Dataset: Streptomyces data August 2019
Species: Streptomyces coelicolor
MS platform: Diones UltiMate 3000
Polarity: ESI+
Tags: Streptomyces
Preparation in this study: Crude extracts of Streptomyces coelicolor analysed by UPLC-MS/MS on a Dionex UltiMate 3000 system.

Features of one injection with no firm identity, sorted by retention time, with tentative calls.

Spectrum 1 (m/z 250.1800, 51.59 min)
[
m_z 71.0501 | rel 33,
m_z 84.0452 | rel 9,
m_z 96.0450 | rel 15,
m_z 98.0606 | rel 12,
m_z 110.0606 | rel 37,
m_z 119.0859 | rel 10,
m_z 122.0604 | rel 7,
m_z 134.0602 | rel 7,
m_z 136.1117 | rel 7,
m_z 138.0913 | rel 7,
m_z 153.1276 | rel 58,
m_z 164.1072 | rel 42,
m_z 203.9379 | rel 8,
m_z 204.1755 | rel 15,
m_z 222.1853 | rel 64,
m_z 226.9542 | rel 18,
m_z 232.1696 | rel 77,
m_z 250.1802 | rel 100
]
Losses from the precursor: H2O to 232.1696, CO to 222.1853. Tentative composition C15H24NO2+.

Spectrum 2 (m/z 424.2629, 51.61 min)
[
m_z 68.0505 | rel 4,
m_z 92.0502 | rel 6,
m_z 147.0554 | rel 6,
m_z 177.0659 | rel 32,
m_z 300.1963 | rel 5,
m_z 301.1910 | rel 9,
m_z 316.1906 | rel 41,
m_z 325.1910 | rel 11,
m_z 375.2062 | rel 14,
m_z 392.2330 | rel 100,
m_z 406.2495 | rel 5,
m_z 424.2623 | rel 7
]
C25H34N3O3+; most likely C25H33N3O3 as [M+H]+. No structure assigned. A better scan would help confirm this.
Ranked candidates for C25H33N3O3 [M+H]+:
  COC1=CC(c2ccc[nH]2)=NC1=Cc1ccc(CCCCCCCCCCC(=O)O)[nH]1 0.42
  not listed 0.58

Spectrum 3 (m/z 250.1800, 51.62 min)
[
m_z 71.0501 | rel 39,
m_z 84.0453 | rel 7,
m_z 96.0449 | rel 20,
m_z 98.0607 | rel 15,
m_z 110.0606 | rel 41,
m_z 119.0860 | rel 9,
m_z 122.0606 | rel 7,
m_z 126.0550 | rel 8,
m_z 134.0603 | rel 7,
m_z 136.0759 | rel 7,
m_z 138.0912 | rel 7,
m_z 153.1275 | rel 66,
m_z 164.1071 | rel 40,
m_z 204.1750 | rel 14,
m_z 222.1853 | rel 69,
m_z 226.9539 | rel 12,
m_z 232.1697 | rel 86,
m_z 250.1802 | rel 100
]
Losses from the precursor: H2O to 232.1697, CO to 222.1853. Tentative composition C15H24NO2+.

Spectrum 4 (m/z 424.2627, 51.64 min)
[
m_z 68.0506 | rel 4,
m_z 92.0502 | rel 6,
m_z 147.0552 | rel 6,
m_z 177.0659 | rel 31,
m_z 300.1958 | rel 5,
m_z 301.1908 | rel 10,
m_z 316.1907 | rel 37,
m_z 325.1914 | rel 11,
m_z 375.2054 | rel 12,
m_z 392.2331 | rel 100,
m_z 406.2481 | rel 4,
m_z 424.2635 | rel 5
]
C25H34N3O3+; most likely C25H33N3O3 as [M+H]+. No structure assigned. A better scan would help confirm this.
Ranked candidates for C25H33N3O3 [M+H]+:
  COC1=CC(c2ccc[nH]2)=NC1=Cc1ccc(CCCCCCCCCCC(=O)O)[nH]1 0.46
  not listed 0.54

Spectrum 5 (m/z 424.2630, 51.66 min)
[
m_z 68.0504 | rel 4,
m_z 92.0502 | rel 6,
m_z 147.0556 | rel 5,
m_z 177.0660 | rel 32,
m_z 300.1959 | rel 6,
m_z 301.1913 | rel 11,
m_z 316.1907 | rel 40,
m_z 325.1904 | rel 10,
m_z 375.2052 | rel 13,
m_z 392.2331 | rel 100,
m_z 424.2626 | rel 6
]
C25H34N3O3+; most likely C25H33N3O3 as [M+H]+. No structure assigned. A better scan would help confirm this.
Ranked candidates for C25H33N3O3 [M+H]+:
  COC1=CC(c2ccc[nH]2)=NC1=Cc1ccc(CCCCCCCCCCC(=O)O)[nH]1 0.42
  not listed 0.58

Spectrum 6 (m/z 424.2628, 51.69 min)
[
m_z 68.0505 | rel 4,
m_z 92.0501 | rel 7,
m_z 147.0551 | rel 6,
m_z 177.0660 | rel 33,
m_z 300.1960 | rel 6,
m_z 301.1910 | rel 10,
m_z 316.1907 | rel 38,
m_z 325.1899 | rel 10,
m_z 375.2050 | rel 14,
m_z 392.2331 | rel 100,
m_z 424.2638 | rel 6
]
C25H34N3O3+; most likely C25H33N3O3 as [M+H]+. No structure assigned. A better scan would help confirm this.
Ranked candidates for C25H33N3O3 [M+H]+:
  COC1=CC(c2ccc[nH]2)=NC1=Cc1ccc(CCCCCCCCCCC(=O)O)[nH]1 0.42
  not listed 0.58

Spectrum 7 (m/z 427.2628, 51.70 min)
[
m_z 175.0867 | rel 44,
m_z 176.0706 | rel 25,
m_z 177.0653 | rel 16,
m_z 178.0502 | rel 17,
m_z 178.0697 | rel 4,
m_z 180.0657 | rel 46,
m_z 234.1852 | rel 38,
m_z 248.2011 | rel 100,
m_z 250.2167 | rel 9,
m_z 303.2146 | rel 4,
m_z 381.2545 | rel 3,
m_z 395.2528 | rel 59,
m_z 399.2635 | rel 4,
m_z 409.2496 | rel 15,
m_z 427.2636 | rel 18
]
Losses from the precursor: H2O to 409.2496. Tentative composition C25H35N2O4+. A better scan would help confirm this.

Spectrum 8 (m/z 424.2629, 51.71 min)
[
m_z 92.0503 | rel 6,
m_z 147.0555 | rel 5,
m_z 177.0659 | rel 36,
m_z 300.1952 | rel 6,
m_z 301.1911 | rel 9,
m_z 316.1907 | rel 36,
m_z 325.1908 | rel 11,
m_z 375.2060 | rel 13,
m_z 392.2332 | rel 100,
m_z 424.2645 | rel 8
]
C25H34N3O3+; most likely C25H33N3O3 as [M+H]+. No structure assigned. A better scan would help confirm this.
Ranked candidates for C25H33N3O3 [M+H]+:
  COC1=CC(c2ccc[nH]2)=NC1=Cc1ccc(CCCCCCCCCCC(=O)O)[nH]1 0.42
  not listed 0.58

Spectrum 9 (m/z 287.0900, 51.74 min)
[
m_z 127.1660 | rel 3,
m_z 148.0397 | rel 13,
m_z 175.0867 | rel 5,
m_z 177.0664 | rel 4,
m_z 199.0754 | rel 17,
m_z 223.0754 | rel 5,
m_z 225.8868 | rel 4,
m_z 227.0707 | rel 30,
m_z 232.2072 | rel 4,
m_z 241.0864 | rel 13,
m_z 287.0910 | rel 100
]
Formula: undetermined. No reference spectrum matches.

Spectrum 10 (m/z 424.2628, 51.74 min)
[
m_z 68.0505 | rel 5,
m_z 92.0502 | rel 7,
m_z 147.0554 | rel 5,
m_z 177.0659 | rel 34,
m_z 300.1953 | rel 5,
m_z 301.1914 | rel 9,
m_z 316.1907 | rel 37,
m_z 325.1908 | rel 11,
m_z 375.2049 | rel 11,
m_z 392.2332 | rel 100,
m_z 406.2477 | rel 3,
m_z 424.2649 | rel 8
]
C25H34N3O3+; most likely C25H33N3O3 as [M+H]+. No structure assigned. A better scan would help confirm this.
Ranked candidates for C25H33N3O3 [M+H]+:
  COC1=CC(c2ccc[nH]2)=NC1=Cc1ccc(CCCCCCCCCCC(=O)O)[nH]1 0.37
  not listed 0.63

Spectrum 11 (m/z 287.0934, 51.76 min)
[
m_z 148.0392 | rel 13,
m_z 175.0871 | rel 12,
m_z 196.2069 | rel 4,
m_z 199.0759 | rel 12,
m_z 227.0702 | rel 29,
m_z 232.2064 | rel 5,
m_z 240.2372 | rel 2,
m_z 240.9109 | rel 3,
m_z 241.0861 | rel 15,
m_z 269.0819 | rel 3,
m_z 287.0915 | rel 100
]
Losses from the precursor: CH2O2 to 241.0861, C2H4O2 to 227.0702. Formula: undetermined. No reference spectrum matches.

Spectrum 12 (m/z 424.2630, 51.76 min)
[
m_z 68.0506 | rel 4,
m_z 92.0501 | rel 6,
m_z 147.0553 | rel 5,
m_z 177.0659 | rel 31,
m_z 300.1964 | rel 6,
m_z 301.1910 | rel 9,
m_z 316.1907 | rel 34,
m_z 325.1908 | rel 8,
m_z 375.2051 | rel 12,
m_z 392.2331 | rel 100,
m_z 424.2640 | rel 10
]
C25H34N3O3+; most likely C25H33N3O3 as [M+H]+. No structure assigned. A better scan would help confirm this.
Ranked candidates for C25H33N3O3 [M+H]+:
  COC1=CC(c2ccc[nH]2)=NC1=Cc1ccc(CCCCCCCCCCC(=O)O)[nH]1 0.37
  not listed 0.63

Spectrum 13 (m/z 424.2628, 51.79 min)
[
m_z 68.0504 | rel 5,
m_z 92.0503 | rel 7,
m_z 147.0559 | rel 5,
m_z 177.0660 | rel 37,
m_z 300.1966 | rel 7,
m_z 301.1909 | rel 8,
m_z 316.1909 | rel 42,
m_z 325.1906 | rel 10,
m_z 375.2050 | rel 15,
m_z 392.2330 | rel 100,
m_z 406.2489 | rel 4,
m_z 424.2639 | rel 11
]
C25H34N3O3+; most likely C25H33N3O3 as [M+H]+. No structure assigned. A better scan would help confirm this.
Ranked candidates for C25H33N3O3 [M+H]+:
  COC1=CC(c2ccc[nH]2)=NC1=Cc1ccc(CCCCCCCCCCC(=O)O)[nH]1 0.37
  not listed 0.63

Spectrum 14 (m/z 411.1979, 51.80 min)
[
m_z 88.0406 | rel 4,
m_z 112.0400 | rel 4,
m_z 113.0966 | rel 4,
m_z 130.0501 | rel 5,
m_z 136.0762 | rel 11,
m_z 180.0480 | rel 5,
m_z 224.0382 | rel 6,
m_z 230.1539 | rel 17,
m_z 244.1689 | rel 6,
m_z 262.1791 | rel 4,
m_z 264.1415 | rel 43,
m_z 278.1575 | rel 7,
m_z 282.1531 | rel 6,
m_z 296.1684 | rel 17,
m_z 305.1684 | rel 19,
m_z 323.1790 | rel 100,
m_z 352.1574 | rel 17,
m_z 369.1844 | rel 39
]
Fragment formulas: 369.1844 C18H29N2O4S+, 323.1790 C17H27N2O2S+, 305.1684 C17H25N2OS+, 296.1684 C16H26NO2S+, 264.1415 C15H22NOS+, 230.1539 C15H20NO+. C20H31N2O5S+; most likely C20H30N2O5S as [M+H]+. No structure assigned. Likely class: Carboxylic acids and derivatives.

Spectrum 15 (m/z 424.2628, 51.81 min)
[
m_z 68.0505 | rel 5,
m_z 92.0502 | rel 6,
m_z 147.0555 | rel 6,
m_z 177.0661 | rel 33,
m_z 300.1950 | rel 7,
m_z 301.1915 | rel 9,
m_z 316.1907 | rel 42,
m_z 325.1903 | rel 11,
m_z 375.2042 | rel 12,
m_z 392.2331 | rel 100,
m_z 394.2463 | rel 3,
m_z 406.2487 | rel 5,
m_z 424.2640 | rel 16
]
Tentative composition C25H34N3O3+. A better scan would help confirm this.
Ranked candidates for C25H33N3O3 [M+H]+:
  COC1=CC(c2ccc[nH]2)=NC1=Cc1ccc(CCCCCCCCCCC(=O)O)[nH]1 0.32
  not listed 0.68

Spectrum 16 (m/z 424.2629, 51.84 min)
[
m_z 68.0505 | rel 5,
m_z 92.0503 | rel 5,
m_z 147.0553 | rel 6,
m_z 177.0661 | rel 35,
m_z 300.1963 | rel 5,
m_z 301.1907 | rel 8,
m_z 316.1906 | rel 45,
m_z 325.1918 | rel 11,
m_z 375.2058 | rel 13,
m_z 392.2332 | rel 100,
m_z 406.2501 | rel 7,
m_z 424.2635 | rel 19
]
Tentative composition C25H34N3O3+. A better scan would help confirm this.

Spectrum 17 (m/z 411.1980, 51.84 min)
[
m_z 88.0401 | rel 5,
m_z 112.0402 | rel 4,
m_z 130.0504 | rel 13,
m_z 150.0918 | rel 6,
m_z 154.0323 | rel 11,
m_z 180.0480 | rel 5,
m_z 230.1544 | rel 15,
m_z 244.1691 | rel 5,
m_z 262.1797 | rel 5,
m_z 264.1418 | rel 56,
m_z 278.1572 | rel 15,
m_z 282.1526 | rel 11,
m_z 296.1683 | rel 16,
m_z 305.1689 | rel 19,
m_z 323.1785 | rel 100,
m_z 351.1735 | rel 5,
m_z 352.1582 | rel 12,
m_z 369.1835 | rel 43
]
Losses from the precursor: C5H7NO3 to 282.1526. C20H31N2O5S+; most likely C20H30N2O5S as [M+H]+. No structure assigned.

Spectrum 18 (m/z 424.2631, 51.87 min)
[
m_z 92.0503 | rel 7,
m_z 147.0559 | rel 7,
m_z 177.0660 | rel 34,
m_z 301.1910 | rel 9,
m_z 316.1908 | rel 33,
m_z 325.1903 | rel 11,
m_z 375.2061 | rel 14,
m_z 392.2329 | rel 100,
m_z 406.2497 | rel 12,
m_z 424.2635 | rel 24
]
Losses from the precursor: H2O to 406.2497. Tentative composition C25H34N3O3+. A better scan would help confirm this.

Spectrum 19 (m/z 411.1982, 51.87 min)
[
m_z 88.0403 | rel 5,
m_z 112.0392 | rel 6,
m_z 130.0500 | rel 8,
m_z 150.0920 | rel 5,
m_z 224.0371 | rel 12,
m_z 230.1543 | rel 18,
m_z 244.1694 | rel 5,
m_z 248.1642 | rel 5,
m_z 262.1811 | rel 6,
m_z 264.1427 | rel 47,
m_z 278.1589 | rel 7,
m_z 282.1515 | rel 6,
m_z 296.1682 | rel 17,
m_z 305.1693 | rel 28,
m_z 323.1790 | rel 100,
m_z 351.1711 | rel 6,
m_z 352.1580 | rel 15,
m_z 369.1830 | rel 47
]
C20H31N2O5S+; most likely C20H30N2O5S as [M+H]+. No structure assigned.

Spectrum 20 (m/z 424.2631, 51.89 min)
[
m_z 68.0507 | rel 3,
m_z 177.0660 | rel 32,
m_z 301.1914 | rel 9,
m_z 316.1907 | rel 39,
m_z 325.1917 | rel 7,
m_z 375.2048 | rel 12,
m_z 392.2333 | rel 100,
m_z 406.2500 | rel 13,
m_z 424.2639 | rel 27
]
Losses from the precursor: H2O to 406.2500. Tentative composition C25H34N3O3+. A better scan would help confirm this.

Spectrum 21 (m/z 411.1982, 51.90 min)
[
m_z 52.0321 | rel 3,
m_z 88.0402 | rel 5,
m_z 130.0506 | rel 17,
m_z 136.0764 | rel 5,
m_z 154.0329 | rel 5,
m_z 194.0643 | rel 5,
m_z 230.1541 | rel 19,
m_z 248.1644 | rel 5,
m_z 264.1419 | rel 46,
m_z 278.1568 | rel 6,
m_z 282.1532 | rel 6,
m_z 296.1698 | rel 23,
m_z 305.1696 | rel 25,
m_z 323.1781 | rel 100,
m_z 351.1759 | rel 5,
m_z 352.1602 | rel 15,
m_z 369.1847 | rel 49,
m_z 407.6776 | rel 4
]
Fragment formulas: 369.1847 C18H29N2O4S+, 305.1696 C17H25N2OS+, 264.1419 C15H22NOS+. C20H31N2O5S+; most likely C20H30N2O5S as [M+H]+. No structure assigned.

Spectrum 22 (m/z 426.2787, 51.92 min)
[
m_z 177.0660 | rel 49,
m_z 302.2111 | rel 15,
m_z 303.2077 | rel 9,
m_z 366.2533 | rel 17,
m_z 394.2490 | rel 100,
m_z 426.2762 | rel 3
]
Candidate ion formulas, none certain: C25H36N3O3+, score 0.19. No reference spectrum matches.

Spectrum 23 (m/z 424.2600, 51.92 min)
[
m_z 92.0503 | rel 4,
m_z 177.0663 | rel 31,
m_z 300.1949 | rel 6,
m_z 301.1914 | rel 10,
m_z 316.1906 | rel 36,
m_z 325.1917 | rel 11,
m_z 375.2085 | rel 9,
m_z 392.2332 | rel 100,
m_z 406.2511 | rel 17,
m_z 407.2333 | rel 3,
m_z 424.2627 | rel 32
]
Losses from the precursor: CH4O to 392.2332. Tentative composition C25H34N3O3+. A better scan would help confirm this.

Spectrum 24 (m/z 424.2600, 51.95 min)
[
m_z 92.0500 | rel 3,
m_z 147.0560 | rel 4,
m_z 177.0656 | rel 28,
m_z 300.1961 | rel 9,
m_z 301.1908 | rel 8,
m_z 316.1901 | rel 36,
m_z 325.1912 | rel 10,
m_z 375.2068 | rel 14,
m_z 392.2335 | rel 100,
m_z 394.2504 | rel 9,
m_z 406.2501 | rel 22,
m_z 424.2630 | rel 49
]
Losses from the precursor: CH4O to 392.2335. Tentative composition C25H34N3O3+. A better scan would help confirm this.

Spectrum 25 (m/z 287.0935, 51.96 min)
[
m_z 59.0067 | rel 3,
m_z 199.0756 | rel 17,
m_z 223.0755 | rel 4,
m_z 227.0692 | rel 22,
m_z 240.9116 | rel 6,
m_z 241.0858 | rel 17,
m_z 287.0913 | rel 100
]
Losses from the precursor: CH2O2 + H2O to 223.0755. Fragments: 241.0858 C15H13O3+, 223.0755 C15H11O2+, 199.0756 C13H11O2+. C16H15O5+; most likely C16H14O5 as [M+H]+. No structure assigned.
Ranked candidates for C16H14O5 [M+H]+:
  DNPA, CC1=C2C(=O)c3c(O)cccc3C=C2CC(CC(=O)O)O1 0.43
  CC1OC(CC(=O)O)CC2=C1C(=O)c1ccccc1C2=O 0.03
  not listed 0.54
